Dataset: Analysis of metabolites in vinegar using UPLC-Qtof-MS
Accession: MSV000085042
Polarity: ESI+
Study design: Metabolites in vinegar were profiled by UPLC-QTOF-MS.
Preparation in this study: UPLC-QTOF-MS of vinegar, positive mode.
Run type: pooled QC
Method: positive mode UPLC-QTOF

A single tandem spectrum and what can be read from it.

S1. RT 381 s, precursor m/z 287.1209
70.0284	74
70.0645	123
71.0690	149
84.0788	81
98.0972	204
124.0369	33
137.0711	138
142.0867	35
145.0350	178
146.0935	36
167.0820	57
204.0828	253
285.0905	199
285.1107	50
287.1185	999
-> By mass alone: 98.0972 C6H12N+, 84.0788 C5H10N+, 70.0645 C4H8N+, 70.0284 C3H4NO+. Often a marker: 84.0788 (lysine or pipecolate immonium), 70.0645 (proline immonium); isomers are possible.
